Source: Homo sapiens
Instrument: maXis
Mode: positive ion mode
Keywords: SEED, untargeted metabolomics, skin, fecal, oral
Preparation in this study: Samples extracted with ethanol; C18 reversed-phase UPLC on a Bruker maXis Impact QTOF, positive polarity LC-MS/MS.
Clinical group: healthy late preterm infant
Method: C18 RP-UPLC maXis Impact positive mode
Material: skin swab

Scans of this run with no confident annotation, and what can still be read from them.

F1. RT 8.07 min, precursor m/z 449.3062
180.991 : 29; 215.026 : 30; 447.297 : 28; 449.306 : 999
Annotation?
Tentative composition C28H42NaO3+. This ion alone may not settle the call.

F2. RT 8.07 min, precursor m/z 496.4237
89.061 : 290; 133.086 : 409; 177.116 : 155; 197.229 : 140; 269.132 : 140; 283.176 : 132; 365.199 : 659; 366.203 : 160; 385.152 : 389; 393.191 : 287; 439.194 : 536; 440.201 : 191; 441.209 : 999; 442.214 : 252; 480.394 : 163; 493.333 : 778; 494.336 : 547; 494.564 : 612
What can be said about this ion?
Tentative composition C26H58NO7+. This scan alone may not settle the call. Some main peaks are unassigned, so the spectrum may be mixed.

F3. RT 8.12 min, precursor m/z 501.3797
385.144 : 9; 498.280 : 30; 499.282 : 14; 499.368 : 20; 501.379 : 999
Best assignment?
Tentative composition C26H54NaO7+. This ion alone may not settle the call.

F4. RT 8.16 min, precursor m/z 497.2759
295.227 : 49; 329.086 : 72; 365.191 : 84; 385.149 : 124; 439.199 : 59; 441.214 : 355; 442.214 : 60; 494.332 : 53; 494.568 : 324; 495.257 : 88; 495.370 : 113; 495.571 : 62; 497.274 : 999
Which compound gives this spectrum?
Ion formula C28H43NaO4P+; adduct and structure open. This ion alone may not settle the call.

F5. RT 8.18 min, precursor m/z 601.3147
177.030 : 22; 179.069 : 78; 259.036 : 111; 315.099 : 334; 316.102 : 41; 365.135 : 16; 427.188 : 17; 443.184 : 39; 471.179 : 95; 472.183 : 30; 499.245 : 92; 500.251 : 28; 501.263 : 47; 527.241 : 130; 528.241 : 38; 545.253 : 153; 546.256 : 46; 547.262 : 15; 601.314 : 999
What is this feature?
C28H51NaO10P+; most likely C28H51O10P as [M+Na]+. No structure assigned. This scan alone may not settle the call.
Peak assignments: 601.314 C28H51NaO10P+ (precursor); 545.253 C24H43NaO10P+ (C4H8 lost); 527.241 C24H41NaO9P+ (C4H10O lost); 471.179 C20H33NaO9P+ (C8H18O lost); 443.184 C19H33NaO8P+ (C9H18O2 lost); 427.188 C19H33NaO7P+ (C9H18O3 lost)

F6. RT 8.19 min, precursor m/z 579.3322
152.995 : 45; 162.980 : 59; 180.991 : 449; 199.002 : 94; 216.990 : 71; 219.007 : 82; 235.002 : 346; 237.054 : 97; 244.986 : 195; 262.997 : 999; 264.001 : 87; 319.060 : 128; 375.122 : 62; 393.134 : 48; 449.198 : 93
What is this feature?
C28H52O10P+; most likely C28H51O10P as [M+H]+. No structure assigned. This scan alone may not settle the call.
Peak assignments: 449.198 C20H34O9P+ (C8H18O lost); 393.134 C16H26O9P+ (C12H26O lost); 244.986 C8H6O7P+; 216.990 C7H6O6P+; 180.991 C4H6O6P+; 162.980 C4H4O5P+; 152.995 C3H6O5P+
Possible structures for C28H51O10P [M+H]+ (probability): 13% CCCCOC(=O)CC(C(=O)OCCCC)P(=O)(OCCCC)C(CC(=O)OCCCC)C(=O)OCCCC (in silico); 87% none of these

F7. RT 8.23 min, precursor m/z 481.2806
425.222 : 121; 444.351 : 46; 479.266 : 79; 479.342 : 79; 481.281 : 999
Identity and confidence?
Tentative composition C32H37N2O2+. This scan alone may not settle the call.

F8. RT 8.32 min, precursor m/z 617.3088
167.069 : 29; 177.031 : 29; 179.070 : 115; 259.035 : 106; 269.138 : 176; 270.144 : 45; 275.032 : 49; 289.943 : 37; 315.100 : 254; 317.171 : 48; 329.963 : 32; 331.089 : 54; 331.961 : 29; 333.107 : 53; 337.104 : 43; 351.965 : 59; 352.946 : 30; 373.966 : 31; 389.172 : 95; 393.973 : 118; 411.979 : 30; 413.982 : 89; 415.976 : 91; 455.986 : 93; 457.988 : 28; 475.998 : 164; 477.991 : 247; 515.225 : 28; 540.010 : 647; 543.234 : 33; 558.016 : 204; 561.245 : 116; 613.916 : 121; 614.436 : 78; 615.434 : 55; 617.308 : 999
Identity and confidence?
Tentative composition C28H51NaO11P+.

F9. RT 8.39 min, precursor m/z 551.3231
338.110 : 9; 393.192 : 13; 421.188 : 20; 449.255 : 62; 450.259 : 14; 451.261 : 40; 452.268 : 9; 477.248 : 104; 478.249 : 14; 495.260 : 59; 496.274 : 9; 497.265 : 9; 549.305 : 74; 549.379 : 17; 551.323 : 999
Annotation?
Tentative composition C33H44FN2O4+. This scan alone may not settle the call.
Peak assignments: 551.323 C33H44FN2O4+ (precursor); 477.248 C30H34FO4+ (C3H10N2 lost); 449.255 C31H33N2O+ (C2H11FO3 lost); 421.188 C25H26FN2O3+ (C8H18O lost)
Possible structures for C33H43FN2O4 [M+H]+ (probability): 27% Cc1nc2c(cc(C3CCC(C)(C)CC3)n2C)c(-c2cc(F)c3c(c2C)CCCO3)c1C(OC(C)(C)C)C(=O)O; 73% none of these

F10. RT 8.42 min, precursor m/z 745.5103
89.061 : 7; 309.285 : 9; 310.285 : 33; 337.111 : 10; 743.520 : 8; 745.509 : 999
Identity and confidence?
C38H74NaO12+; most likely C38H74O12 as [M+Na]+. No structure assigned. This ion alone may not settle the call.
Peak assignments: 745.509 C38H74NaO12+ (precursor); 89.061 C4H9O2+

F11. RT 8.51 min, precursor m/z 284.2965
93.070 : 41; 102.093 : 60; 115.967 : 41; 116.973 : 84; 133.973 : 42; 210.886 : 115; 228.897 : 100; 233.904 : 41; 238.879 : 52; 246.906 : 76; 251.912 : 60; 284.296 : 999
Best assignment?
Reads as inorganic or metal-containing ion.

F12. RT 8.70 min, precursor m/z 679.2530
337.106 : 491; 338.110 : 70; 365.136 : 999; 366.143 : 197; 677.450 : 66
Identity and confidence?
Tentative formulas, best first: C40H39O10+ (score 0.12, explains 82%). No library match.

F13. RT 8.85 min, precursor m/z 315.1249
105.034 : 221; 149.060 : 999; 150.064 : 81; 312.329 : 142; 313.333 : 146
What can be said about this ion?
Likely Diethylene glycol dibenzoate, O=C(OCCOCCOC(=O)c1ccccc1)c1ccccc1 or a close isomer (C18H18O5, [M+H]+).
Peak assignments: 149.060 C9H9O2+ (C9H10O3 lost); 105.034 C7H5O+
Possible structures for C18H18O5 [M+H]+ (probability): 44% Diethylene glycol dibenzoate, O=C(OCCOCCOC(=O)c1ccccc1)c1ccccc1; 56% none of these

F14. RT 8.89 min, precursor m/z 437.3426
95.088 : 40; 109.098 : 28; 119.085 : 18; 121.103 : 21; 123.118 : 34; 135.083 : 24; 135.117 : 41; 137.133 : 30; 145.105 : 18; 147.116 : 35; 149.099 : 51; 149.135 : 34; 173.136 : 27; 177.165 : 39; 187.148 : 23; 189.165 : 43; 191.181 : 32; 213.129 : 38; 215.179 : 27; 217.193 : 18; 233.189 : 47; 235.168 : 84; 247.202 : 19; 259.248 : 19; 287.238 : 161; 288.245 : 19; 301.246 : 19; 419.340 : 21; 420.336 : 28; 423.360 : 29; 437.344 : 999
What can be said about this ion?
Ion formula C30H45O2+; adduct and structure open. This scan alone may not settle the call.
Peak assignments: 437.344 C30H45O2+ (precursor); 287.238 C20H31O+ (C10H14O lost); 235.168 C15H23O2+; 233.189 C16H25O+; 217.193 C16H25+; 215.179 C16H23+; 213.129 C15H17O+; 191.181 C14H23+; 189.165 C14H21+; 187.148 C14H19+; 177.165 C13H21+; 147.116 C11H15+; 137.133 C10H17+; 135.117 C10H15+; 123.118 C9H15+; 121.103 C9H13+; 119.085 C9H11+
Possible structures for C30H44O2 [M+H]+ (probability): 5% CC1CCC2(C)CCC3(C)C(=CC(=O)C4C5(C)C=CC(=O)C(C)(C)C5CCC43C)C2C1C (in silico); 5% CC1(C)CCC2(C)CCC3(C)C(=CC(=O)C4C5(C)C=CC(=O)C(C)(C)C5CCC43C)C2C1 (in silico); 90% none of these

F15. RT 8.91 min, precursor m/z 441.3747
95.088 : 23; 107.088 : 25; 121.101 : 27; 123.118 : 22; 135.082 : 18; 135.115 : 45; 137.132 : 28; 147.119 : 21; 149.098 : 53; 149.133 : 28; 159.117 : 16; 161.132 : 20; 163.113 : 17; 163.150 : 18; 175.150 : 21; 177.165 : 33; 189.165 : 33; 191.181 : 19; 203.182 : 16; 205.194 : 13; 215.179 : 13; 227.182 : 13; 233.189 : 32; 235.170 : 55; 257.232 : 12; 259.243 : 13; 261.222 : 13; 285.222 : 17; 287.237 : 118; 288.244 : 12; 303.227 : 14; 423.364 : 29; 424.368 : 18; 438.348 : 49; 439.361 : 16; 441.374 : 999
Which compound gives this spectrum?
C30H49O2+; most likely C30H48O2 as [M+H]+. No structure assigned. This scan alone may not settle the call.
Peak assignments: 441.374 C30H49O2+ (precursor); 423.364 C30H47O+ (H2O lost); 287.237 C20H31O+ (C10H18O lost); 285.222 C20H29O+ (C10H20O lost); 261.222 C18H29O+ (C12H20O lost); 259.243 C19H31+ (C11H18O2 lost); 235.170 C15H23O2+; 233.189 C16H25O+; 227.182 C17H23+; 215.179 C16H23+; 205.194 C15H25+; 203.182 C15H23+; 191.181 C14H23+; 189.165 C14H21+; 177.165 C13H21+; 175.150 C13H19+; 163.113 C11H15O+; 161.132 C12H17+; 159.117 C12H15+; 149.133 C11H17+; 137.132 C10H17+; 135.115 C10H15+; 135.082 C9H11O+; 123.118 C9H15+; 121.101 C9H13+; 107.088 C8H11+
Possible structures for C30H48O2 [M+H]+ (probability): 12% 11-oxo-alpha-amyrin, CC1CCC2(C)CCC3(C)C(=CC(=O)C4C5(C)CCC(O)C(C)(C)C5CCC43C)C2C1C; 10% 11-oxo-beta-amyrin, CC1(C)CCC2(C)CCC3(C)C(=CC(=O)C4C5(C)CCC(O)C(C)(C)C5CCC43C)C2C1; 78% none of these

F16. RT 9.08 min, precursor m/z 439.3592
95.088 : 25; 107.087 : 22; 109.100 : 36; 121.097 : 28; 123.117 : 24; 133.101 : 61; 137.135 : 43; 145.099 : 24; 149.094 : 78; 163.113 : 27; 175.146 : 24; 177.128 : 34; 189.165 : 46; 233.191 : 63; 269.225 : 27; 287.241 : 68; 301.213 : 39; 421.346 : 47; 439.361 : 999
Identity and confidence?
Ion formula C30H47O2+; adduct and structure open.
Peak assignments: 439.361 C30H47O2+ (precursor); 421.346 C30H45O+ (H2O lost); 301.213 C20H29O2+ (C10H18 lost); 269.225 C20H29+ (C10H18O2 lost); 233.191 C16H25O+; 189.165 C14H21+; 177.128 C12H17O+; 163.113 C11H15O+; 133.101 C10H13+; 123.117 C9H15+; 109.100 C8H13+; 107.087 C8H11+
Possible structures for C30H46O2 [M+H]+ (probability): 8% CC1=CCC2(C)CCC3(C)C(=CC(=O)C4C5(C)CCC(O)C(C)(C)C5CCC43C)C2C1C; 5% CC(C)C1C(O)CC2(C)CCC3(C)C(=CCC4C5(C)C=CC(=O)C(C)(C)C5CCC43C)C12; 87% none of these
